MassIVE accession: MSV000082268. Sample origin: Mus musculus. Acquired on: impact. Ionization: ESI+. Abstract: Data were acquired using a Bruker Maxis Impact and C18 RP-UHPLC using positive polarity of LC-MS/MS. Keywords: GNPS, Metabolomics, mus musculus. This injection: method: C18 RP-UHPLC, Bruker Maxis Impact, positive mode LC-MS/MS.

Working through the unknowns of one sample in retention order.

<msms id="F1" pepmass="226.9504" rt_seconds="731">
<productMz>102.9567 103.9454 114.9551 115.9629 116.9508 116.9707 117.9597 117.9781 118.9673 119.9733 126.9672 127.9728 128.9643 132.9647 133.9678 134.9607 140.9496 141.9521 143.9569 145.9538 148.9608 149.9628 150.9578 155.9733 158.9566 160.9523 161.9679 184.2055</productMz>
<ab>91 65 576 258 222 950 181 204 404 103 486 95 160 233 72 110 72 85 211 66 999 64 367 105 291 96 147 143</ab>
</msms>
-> Likely inorganic or metal-containing ion. (p = 0.80)

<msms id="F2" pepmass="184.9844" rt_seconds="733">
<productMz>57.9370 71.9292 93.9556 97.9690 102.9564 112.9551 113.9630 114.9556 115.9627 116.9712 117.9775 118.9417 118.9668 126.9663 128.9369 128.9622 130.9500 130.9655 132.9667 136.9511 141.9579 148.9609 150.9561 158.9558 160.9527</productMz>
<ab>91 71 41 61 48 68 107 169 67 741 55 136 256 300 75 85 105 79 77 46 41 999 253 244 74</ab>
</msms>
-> Likely inorganic or metal-containing ion. (p = 0.80)

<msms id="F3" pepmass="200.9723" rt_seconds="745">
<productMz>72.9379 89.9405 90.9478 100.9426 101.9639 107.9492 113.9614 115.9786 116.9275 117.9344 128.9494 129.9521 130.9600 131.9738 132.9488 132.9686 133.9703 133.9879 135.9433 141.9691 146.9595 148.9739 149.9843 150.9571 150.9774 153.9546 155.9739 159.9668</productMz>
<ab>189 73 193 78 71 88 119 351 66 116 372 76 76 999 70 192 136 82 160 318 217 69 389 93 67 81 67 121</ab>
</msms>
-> Likely inorganic or metal-containing ion. (p = 0.80)

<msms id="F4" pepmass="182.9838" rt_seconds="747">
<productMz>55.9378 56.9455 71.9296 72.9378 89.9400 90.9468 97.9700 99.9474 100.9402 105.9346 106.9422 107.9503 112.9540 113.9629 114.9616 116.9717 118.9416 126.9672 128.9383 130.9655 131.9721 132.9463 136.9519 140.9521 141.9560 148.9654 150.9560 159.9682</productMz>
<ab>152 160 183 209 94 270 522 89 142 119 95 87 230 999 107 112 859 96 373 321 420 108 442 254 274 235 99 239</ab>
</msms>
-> Likely inorganic or metal-containing ion. (p = 0.80)
